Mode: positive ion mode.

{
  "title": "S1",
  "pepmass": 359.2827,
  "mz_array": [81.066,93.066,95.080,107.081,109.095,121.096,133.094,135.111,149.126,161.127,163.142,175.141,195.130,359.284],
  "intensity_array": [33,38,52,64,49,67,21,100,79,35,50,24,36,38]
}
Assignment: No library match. No formula scored well. RT 6.9 min.

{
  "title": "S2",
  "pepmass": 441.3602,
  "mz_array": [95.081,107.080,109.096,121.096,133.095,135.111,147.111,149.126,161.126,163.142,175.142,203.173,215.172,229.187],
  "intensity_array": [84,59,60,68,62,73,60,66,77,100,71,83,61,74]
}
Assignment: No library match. No formula scored well. Fragments with one fitting formula: 121.096 C4H13N2O2+, 107.080 C3H11N2O2+. RT 7.3 min.

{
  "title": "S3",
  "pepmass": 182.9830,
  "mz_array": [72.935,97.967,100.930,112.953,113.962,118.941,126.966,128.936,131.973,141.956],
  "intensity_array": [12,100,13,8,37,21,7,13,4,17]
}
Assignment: Reads as inorganic or metal-containing ion. RT 12.4 min.

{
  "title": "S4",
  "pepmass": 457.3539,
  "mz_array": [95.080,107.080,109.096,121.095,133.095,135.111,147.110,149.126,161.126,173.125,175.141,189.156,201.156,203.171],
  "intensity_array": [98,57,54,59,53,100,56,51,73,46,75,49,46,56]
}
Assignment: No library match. No formula scored well. Fragments with one fitting formula: 107.080 C3H11N2O2+. RT 6.4 min.

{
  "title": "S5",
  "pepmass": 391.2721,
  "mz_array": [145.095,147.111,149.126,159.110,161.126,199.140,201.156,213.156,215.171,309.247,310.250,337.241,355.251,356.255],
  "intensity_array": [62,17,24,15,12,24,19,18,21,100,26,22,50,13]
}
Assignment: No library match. No formula scored well. Losses from the precursor: 2 H2O to 355.251, 3 H2O to 337.241. RT 5.6 min.

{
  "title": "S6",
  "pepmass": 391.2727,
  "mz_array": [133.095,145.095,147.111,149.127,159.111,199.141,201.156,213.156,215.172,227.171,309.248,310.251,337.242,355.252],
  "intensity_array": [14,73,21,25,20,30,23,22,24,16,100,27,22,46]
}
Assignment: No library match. No formula scored well. Losses from the precursor: 2 H2O to 355.252, 3 H2O to 337.242. RT 5.6 min.

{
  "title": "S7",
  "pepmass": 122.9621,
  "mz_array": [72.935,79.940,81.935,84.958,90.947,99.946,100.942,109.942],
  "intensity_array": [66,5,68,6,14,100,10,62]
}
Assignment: Reads as inorganic or metal-containing ion. RT 12.4 min.

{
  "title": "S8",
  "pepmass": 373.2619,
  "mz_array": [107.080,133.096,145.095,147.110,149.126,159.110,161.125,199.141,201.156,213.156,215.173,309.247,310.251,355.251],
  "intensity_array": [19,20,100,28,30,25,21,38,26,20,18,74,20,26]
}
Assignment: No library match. No formula scored well. Losses from the precursor: H2O to 355.251, CH2O2 + H2O to 309.247. Fragments with one fitting formula: 133.096 C5H13N2O2+, 107.080 C3H11N2O2+. RT 5.6 min.

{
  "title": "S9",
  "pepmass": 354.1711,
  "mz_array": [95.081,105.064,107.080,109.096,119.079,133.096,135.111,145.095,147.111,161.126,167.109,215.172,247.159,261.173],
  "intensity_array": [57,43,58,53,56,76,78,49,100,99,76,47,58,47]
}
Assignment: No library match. No formula scored well. Fragments with one fitting formula: 133.096 C5H13N2O2+, 107.080 C3H11N2O2+, 105.064 C3H9N2O2+. RT 5.6 min.

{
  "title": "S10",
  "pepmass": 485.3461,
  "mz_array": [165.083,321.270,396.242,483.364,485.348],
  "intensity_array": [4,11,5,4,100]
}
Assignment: Best ion formula, uncertain: C27H49O7+. Another ion of the same compound would help confirm this. RT 7.1 min.

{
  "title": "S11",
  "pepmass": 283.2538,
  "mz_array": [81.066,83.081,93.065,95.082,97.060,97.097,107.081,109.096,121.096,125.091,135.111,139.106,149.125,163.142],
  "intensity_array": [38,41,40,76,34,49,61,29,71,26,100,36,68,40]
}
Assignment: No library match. No formula scored well. RT 7.0 min.

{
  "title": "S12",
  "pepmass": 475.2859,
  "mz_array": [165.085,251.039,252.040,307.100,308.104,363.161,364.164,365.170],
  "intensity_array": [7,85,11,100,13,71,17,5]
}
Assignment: Best ion formula, uncertain: C28H43O4S+. Another ion of the same compound would help confirm this. RT 7.9 min.
Assigned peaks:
- 251.039: C12H11O4S+
- 307.100: C16H19O4S+ loss of C12H24
- 363.161: C20H27O4S+ loss of C8H16

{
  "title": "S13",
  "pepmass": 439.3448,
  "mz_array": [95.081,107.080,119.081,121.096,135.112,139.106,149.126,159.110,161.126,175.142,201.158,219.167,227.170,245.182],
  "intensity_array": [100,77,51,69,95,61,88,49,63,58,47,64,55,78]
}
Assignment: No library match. No formula scored well. Fragments with one fitting formula: 135.112 C5H15N2O2+, 121.096 C4H13N2O2+, 107.080 C3H11N2O2+. RT 7.4 min.

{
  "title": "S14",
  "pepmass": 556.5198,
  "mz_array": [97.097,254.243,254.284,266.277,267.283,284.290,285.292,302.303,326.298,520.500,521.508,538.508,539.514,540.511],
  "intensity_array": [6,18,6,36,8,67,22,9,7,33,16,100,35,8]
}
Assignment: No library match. No formula scored well. Losses from the precursor: H2O to 538.508, 2 H2O to 520.500. RT 10.1 min.

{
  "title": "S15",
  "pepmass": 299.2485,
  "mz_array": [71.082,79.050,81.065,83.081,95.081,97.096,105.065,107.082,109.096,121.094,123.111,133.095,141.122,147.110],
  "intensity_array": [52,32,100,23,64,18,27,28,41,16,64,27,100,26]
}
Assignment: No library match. No formula scored well. RT 7.2 min.

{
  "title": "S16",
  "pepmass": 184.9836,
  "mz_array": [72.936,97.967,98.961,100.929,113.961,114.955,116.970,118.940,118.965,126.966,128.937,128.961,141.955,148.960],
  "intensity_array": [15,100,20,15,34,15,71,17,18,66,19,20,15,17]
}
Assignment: Reads as inorganic or metal-containing ion. RT 12.3 min.

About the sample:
Organism or sample type: Homo sapiens
MS platform: maXis
Study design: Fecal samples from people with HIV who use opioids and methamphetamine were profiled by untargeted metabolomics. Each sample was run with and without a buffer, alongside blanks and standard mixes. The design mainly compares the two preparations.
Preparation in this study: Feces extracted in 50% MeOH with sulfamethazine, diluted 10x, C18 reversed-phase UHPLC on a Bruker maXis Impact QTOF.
This injection: method: C18 RP-UHPLC, Bruker maXis Impact; material: feces; clinical group: HIV infection with opioid and methamphetamine addiction; extract: 50% methanol; treatment: no buffer
Title: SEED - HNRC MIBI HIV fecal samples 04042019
